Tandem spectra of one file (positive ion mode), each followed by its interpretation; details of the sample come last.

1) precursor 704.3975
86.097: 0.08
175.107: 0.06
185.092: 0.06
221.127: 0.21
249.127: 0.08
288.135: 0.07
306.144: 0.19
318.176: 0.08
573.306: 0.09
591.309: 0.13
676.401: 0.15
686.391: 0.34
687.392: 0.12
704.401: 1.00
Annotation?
Likely formula C34H53N7O9 ([M+H]+, ion C34H54N7O9+). Likely class: Carboxylic acids and derivatives. (p = 0.84). Retention time: 266 s.
Assigned peaks: 86.097: C5H12N+ | 175.107: C7H15N2O3+ | 185.092: C8H13N2O3+ | 221.127: C12H17N2O2+ | 249.127: C18H17O+ | 318.176: C12H24N5O5+ | 591.309: C28H43N6O8+ | 676.401: C33H54N7O8+ | 686.391: C34H52N7O8+ | 704.401: C34H54N7O9+ (precursor)

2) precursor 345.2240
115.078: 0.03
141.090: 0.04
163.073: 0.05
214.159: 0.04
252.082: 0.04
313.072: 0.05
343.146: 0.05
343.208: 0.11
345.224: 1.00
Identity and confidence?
The ion is C16H34NaO6+. Another ion of the same compound would help confirm this. Retention time: 227 s.

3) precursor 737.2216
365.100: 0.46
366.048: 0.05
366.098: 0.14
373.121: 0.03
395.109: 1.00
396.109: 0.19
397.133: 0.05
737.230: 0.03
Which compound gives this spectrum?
Best ion formula, uncertain: C32H42NaO18+. A better scan would help confirm this. (p = 0.80). Retention time: 293 s.

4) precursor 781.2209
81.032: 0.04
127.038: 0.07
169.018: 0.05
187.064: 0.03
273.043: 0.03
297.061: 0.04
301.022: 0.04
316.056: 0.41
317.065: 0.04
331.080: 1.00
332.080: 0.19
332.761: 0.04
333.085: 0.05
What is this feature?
Best ion formula, uncertain: C35H41O20+. (p = 0.82). Retention time: 224 s.
Assigned peaks: 127.038: C6H7O3+ | 297.061: C13H13O8+ | 317.065: C16H13O7+ | 331.080: C17H15O7+

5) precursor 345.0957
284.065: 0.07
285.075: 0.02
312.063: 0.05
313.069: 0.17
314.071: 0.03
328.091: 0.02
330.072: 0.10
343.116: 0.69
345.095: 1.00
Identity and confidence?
The ion is C18H17O7+. Retention time: 294 s.

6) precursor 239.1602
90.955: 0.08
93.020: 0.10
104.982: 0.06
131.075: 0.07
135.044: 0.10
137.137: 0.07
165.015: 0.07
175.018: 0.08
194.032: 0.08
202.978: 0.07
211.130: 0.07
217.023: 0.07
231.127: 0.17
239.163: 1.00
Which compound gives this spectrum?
Best ion formula, uncertain: C12H24NaO3+. Another ion of the same compound would help confirm this. Retention time: 261 s.

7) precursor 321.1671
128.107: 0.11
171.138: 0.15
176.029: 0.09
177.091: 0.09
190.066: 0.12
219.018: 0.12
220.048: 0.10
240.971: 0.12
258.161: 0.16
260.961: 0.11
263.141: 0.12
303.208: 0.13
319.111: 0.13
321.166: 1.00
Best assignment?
Best ion formula, uncertain: C16H26NaO5+. Another ion of the same compound would help confirm this. Retention time: 266 s.

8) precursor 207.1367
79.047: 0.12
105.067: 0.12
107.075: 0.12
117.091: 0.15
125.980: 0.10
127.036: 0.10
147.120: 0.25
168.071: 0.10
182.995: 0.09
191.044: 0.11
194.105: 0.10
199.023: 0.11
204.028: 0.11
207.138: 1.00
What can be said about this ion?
The ion is C13H19O2+. A better scan would help confirm this. Retention time: 305 s.

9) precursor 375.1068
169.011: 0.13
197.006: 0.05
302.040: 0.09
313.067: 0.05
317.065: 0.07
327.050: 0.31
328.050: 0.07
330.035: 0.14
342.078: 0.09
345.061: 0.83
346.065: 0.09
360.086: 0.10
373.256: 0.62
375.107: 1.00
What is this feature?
Likely formula C19H18O8 ([M+H]+, ion C19H19O8+). Likely class: Flavonoids. (p = 0.97). Retention time: 317 s.
Assigned peaks: 169.011: C7H5O5+ | 197.006: C8H5O6+ | 313.067: C17H13O6+ | 317.065: C16H13O7+ | 327.050: C17H11O7+ | 345.061: C17H13O8+ | 375.107: C19H19O8+ (precursor)
Possible structures for C19H18O8 [M+H]+ (probability): COc1ccc(O)cc1-c1cc(=O)c2c(O)c(OC)c(OC)c(OC)c2o1: 11% | Gardenin D, COc1ccc(-c2cc(=O)c3c(O)c(OC)c(OC)c(OC)c3o2)cc1O: 9% | 8-Methoxycirsilineol, COc1cc(-c2cc(=O)c3c(O)c(OC)c(OC)c(OC)c3o2)ccc1O: 6% | other: 74%

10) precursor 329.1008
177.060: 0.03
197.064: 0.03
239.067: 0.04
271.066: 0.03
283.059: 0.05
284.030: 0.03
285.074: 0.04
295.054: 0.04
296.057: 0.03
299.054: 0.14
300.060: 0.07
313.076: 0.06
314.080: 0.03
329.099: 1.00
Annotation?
Likely formula C18H16O6 ([M+H]+, ion C18H17O6+). Retention time: 243 s.

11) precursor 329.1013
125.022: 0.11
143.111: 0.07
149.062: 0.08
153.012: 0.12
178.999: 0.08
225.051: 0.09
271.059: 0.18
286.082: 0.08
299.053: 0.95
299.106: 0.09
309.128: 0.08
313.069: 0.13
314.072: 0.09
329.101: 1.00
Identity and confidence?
Likely formula C18H16O6 ([M+H]+, ion C18H17O6+). Likely class: Flavonoids. (p = 0.86). Retention time: 223 s.
Assigned peaks: 125.022: C6H5O3+ | 271.059: C15H11O5+ | 299.053: C16H11O6+ | 313.069: C17H13O6+ | 329.101: C18H17O6+ (precursor)

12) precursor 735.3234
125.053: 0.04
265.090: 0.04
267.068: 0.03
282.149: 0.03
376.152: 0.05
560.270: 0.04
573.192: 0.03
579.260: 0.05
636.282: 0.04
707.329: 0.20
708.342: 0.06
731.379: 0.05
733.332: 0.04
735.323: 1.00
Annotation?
Tentatively Citrusin II, CC1NC(=O)C2CCCN2C(=O)CNC(=O)CNC(=O)C(Cc2c[nH]c3ccccc23)NC(=O)C(Cc2ccccc2)NC(=O)C2CCCN2C1=O or a related isomer (C37H44N8O7, [M+Na]+). A better scan would help confirm this. (p = 0.51). Retention time: 237 s.
Assigned peaks: 707.329: C36H44N8NaO6+ | 735.323: C37H44N8NaO7+ (precursor)

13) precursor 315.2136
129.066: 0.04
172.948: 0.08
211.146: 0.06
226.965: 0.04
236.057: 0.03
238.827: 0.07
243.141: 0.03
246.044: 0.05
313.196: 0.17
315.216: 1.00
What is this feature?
The ion is C15H32NaO5+. Another ion of the same compound would help confirm this. Retention time: 276 s.

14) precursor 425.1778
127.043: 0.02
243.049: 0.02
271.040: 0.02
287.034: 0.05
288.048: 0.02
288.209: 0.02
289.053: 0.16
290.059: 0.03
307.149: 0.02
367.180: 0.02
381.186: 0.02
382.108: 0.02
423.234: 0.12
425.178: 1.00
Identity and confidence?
Best ion formula, uncertain: C19H30NaO9+. (p = 0.61). Retention time: 247 s.
Assigned peaks: 271.040: C9H12NaO8+ | 287.034: C9H12NaO9+ | 307.149: C15H24NaO5+ | 381.186: C18H30NaO7+ | 425.178: C19H30NaO9+ (precursor)
Possible structures for C19H30O9 [M+Na]+ (probability): C=CC(C)(CCC=C(C)C)OC1OC(COC(=O)CC(=O)O)C(O)C(O)C1O: 34% | CC(C)=CCCC(C)=CCOC1OC(COC(=O)CC(=O)O)C(O)C(O)C1O: 6% | other: 60%

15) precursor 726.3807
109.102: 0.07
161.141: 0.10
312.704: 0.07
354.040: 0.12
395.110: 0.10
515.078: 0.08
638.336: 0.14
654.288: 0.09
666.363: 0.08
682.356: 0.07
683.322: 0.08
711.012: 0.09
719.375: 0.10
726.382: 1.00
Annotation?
Likely formula C34H53N7O9 ([M+Na]+, ion C34H53N7NaO9+). A better scan would help confirm this. (p = 0.72). Retention time: 270 s.
Assigned peaks: 654.288: C29H41N7NaO9+ | 666.363: C34H48N7O7+ | 726.382: C34H53N7NaO9+ (precursor)

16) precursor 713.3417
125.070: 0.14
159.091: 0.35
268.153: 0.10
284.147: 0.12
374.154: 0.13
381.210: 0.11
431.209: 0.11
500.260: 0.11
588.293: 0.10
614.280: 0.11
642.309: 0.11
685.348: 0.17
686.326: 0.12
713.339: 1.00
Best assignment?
Likely formula C37H44N8O7 ([M+H]+, ion C37H45N8O7+). Likely class: Carboxylic acids and derivatives. A better scan would help confirm this. (p = 0.93). Retention time: 238 s.
Assigned peaks: 125.070: C6H9N2O+ | 159.091: C10H11N2+ | 685.348: C36H45N8O6+ | 686.326: C36H44N7O7+ | 713.339: C37H45N8O7+ (precursor)
Possible structures for C37H44N8O7 [M+H]+ (probability): CC1NC(=O)CNC(=O)CNC(=O)C(Cc2ccccc2)NC(=O)C(Cc2c[nH]c3ccccc23)NC(=O)C2CCCN2C(=O)C2CCCN2C1=O (in silico): 19% | other: 81%

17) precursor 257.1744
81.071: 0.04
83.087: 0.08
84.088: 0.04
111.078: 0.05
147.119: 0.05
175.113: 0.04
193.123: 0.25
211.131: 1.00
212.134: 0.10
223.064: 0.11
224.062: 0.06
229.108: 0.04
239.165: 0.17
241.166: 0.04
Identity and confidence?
Best ion formula, uncertain: C14H25O4+. (p = 0.63). Retention time: 298 s.
Assigned peaks: 193.123: C12H17O2+ | 211.131: C12H19O3+ | 239.165: C14H23O3+

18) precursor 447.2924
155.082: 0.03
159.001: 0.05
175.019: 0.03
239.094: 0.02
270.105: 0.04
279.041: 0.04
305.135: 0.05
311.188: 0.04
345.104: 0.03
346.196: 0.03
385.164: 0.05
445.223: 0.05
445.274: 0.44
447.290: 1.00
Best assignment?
Best ion formula, uncertain: C21H44NaO8+. Another ion of the same compound would help confirm this. Retention time: 259 s.

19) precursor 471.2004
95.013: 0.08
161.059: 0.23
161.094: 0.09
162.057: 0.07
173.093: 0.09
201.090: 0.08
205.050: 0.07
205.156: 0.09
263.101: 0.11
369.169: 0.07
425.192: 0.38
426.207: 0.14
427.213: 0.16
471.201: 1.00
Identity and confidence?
[M+H]+ of C26H30O8; best candidate, uncertain: Limonin, CC1(C)OC2CC(=O)OCC23C1CC(=O)C1(C)C3CCC2(C)C(c3ccoc3)OC(=O)C3OC321. (p = 0.58). Retention time: 293 s.
Assigned peaks: 95.013: C5H3O2+ | 161.059: C10H9O2+ | 161.094: C11H13O+ | 201.090: C13H13O2+ | 205.050: C11H9O4+ | 205.156: C14H21O+ | 369.169: C22H25O5+ | 425.192: C25H29O6+ | 427.213: C25H31O6+ | 471.201: C26H31O8+ (precursor)
Possible structures for C26H30O8 [M+H]+ (probability): Limonin, CC1(C)OC2CC(=O)OCC23C1CC(=O)C1(C)C3CCC2(C)C(c3ccoc3)OC(=O)C3OC321: 58% | CC12COC3C1C(C)(C=CC(=O)O2)C1CCC2(C)C(c4ccoc4)OC(=O)C4OC42C1(C)C3O: 10% | CC1(C)OC2CCC(=O)OC23C1CC(=O)C1(C)C3CCC2(C)C(c3ccoc3)OC(=O)C3OC321: 5% | CC1(C)OC2CC(=O)OCC23C1CC(=O)C1(C)C3CCC2(C)C(c3ccco3)OC(=O)C3OC321: 5% | CC1(C)OC2CC(=O)OCC23C1C(=O)CC1(C)C3CCC2(C)C(c3ccoc3)OC(=O)C3OC321: 4% | other: 18%

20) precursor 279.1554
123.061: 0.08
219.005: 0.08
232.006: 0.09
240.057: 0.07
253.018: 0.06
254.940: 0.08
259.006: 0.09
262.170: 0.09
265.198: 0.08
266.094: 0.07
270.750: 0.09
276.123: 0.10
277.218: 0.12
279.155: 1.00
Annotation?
Best ion formula, uncertain: C14H24NaO4+. Another ion of the same compound would help confirm this. Retention time: 300 s.

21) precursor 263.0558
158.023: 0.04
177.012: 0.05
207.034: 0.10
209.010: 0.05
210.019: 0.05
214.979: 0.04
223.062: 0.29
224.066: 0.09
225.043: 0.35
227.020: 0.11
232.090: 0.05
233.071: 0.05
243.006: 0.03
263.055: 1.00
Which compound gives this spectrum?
Likely siloxane background ion. (p = 0.95). Retention time: 285 s.

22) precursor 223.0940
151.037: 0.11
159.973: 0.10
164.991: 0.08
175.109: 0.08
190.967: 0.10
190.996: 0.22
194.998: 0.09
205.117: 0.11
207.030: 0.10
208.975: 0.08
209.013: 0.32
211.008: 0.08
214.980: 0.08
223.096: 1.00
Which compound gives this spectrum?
Likely siloxane background ion. A better scan would help confirm this. (p = 0.93). Retention time: 284 s.

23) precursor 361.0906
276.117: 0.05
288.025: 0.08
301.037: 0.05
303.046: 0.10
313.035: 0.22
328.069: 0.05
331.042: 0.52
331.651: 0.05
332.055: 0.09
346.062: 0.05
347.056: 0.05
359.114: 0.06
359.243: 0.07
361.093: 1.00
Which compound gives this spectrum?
Likely formula C18H16O8 ([M+H]+, ion C18H17O8+). Likely class: Flavonoids. (p = 0.86). Retention time: 271 s.
Assigned peaks: 313.035: C16H9O7+ | 331.042: C16H11O8+ | 361.093: C18H17O8+ (precursor)
Possible structures for C18H16O8 [M+H]+ (probability): Sideritoflavone, COc1c(OC)c(O)c2c(=O)cc(-c3ccc(O)c(O)c3)oc2c1OC: 12% | COc1c(O)c(OC)c2c(=O)cc(-c3ccc(O)c(O)c3)oc2c1OC: 5% | COc1c(O)cc(-c2cc(=O)c3c(OC)c(OC)c(O)cc3o2)cc1O: 4% | other: 79%

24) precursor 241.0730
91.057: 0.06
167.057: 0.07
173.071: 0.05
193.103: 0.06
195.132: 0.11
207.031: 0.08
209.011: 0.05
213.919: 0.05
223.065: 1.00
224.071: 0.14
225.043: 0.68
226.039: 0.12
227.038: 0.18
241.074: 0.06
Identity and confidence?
Likely siloxane background ion. A better scan would help confirm this. (p = 0.93). Retention time: 286 s.

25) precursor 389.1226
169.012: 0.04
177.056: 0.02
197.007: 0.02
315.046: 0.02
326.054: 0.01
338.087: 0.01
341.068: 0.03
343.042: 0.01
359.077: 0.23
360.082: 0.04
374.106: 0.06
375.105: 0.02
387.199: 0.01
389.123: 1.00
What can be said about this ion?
Likely formula C20H20O8 ([M+H]+, ion C20H21O8+). A better scan would help confirm this. (p = 0.79). Retention time: 264 s.
Assigned peaks: 169.012: C7H5O5+ | 197.007: C8H5O6+ | 315.046: C16H11O7+ | 359.077: C18H15O8+ | 375.105: C19H19O8+ | 389.123: C20H21O8+ (precursor)

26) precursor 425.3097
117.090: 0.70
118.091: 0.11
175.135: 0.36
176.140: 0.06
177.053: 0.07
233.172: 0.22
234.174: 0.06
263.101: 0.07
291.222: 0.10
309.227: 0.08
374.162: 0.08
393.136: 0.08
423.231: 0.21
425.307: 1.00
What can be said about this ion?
[M+H]+ of C21H44O8; best candidate, uncertain: PPG (7), CC(O)COC(C)COC(C)COC(C)COC(C)COC(C)COC(C)CO. Retention time: 256 s.

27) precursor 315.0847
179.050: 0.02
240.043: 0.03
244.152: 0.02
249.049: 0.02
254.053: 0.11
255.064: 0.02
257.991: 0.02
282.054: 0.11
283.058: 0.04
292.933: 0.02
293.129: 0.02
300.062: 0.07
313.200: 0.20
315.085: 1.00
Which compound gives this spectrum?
Likely formula C17H14O6 ([M+H]+, ion C17H15O6+). Retention time: 283 s.

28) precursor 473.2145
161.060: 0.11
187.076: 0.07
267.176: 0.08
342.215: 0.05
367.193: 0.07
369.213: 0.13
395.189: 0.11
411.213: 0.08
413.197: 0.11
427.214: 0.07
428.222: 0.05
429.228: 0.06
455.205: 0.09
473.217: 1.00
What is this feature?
Best ion formula, uncertain: C26H33O8+. (p = 0.57). Retention time: 279 s.
Assigned peaks: 161.060: C10H9O2+ | 187.076: C12H11O2+ | 411.213: C25H31O5+ | 413.197: C24H29O6+ | 427.214: C25H31O6+ | 429.228: C25H33O6+ | 455.205: C26H31O7+ | 473.217: C26H33O8+ (precursor)
Possible structures for C26H32O8 [M+H]+ (probability): CC1(C)OC2CC(=O)OCC23C1CC(O)C1(C)C3CCC2(C)C(c3ccoc3)OC(=O)C3OC321: 8% | berkeleyacetal A, COC(=O)C12C(=O)C(C)OC3OC(=O)C(C)(CC4C(C)=C5CC(=O)OC(C)(C)C5=CCC41C)C32: 7% | 22-epoxyberkeleydione, COC(=O)C12C(=O)C(C)(O)C(=O)C(C)(CC3C(C)=C4CC(=O)OC(C)(C)C4=CCC31C)C21CO1: 4% | other: 81%

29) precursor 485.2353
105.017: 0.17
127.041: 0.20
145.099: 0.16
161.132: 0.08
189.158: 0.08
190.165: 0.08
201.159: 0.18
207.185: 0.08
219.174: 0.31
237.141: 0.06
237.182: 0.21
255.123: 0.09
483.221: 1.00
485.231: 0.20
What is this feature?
Best ion formula, uncertain: C24H37O10+. A better scan would help confirm this. Retention time: 227 s.

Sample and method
Sample origin: Citrus sinensis
Acquired on: maXis 4G
Study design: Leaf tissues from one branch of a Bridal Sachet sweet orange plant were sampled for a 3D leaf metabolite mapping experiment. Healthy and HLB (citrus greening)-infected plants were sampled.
Sample metadata: material: leaf; extract: ethanol (100%)
Study: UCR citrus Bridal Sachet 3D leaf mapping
Keywords: citrus, orange, HLB, greening, leaf
Repository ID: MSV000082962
